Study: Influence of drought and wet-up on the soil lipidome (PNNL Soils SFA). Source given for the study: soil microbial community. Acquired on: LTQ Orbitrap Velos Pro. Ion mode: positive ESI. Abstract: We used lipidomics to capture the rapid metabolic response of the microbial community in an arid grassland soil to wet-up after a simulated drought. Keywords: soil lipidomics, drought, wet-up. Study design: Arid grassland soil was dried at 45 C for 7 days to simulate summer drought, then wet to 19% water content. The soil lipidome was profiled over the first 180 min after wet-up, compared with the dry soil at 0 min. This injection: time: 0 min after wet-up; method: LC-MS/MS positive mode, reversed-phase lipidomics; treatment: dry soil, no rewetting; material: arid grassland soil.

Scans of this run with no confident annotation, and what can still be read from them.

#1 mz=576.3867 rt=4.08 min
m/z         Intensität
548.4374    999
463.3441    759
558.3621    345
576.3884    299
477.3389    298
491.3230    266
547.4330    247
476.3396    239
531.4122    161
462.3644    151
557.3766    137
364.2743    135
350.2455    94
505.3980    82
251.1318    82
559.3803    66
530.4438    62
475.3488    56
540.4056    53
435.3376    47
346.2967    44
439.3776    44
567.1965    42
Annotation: Ion formula probably C29H50N7O5+. This scan alone may not settle the call.

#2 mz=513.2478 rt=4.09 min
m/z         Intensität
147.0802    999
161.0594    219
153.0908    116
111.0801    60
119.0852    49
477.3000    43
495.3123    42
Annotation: Low-mass fragments fit 111.0801 C7H11O+. Ranked ion formulas (unconfirmed): C29H37O8+ 0.45. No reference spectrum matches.

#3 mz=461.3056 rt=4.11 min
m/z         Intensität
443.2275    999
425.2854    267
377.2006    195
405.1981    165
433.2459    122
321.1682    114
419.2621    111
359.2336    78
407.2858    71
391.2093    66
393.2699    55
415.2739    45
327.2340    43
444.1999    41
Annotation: Ion formula probably C31H41O3+. Possibly formed in the source. Much of the strong signal is not assigned to this ion.

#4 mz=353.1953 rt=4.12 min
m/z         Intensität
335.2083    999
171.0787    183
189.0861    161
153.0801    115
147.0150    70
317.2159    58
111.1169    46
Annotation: Composition C19H29O6+; not identified further. This scan alone may not settle the call. Much of the strong signal is not assigned to this ion.

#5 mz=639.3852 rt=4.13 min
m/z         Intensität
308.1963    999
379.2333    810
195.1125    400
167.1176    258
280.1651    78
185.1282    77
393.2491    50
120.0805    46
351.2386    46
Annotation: Ion formula probably C34H51N6O6+. Class: Carboxylic acids and derivatives.
Annotated peaks: 393.2491 = C20H33N4O4+; 379.2333 = C19H31N4O4+; 351.2386 = C18H31N4O3+; 308.1963 = C16H26N3O3+; 280.1651 = C14H22N3O3+; 195.1125 = C10H15N2O2+; 185.1282 = C9H17N2O2+; 167.1176 = C9H15N2O+; 120.0805 = C8H10N+

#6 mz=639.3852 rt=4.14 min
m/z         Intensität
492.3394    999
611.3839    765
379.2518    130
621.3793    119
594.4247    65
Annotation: Ion formula probably C34H51N6O6+. This scan alone may not settle the call.

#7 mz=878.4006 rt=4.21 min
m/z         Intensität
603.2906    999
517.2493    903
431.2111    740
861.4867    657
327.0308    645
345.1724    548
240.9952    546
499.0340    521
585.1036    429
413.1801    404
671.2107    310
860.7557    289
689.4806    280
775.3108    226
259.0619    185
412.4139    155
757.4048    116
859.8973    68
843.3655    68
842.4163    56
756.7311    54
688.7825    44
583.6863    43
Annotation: Ion formula probably C40H64NO20+. This ion alone may not settle the call.

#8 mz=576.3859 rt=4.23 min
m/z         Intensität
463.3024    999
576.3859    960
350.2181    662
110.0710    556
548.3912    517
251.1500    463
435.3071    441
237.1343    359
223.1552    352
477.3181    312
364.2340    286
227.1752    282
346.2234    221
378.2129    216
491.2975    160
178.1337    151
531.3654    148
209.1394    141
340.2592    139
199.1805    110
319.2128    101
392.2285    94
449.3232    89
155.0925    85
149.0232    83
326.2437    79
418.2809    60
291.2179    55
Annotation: C29H50N7O5+; most likely C29H49N7O5 as [M+H]+. No structure assigned. Class: Carboxylic acids and derivatives.
Annotated peaks: 576.3859 = precursor; 548.3912 = C28H50N7O4+ (loss of CO); 531.3654 = C28H47N6O4+ (loss of CH3NO); 491.2975 = C24H39N6O5+ (loss of C5H11N); 477.3181 = C24H41N6O4+ (loss of C5H9NO); 463.3024 = C23H39N6O4+; 418.2809 = C22H36N5O3+; 392.2285 = C19H30N5O4+; 378.2129 = C18H28N5O4+; 364.2340 = C18H30N5O3+; 350.2181 = C17H28N5O3+; 346.2234 = C18H28N5O2+; 340.2592 = C18H34N3O3+; 326.2437 = C17H32N3O3+; 319.2128 = C17H27N4O2+; 291.2179 = C16H27N4O+; 251.1500 = C12H19N4O2+; 237.1343 = C11H17N4O2+; 227.1752 = C12H23N2O2+; 223.1552 = C11H19N4O+; 209.1394 = C10H17N4O+; 199.1805 = C11H23N2O+; 178.1337 = C10H16N3+; 155.0925 = C6H11N4O+; 149.0232 = C8H5O3+; 110.0710 = C5H8N3+
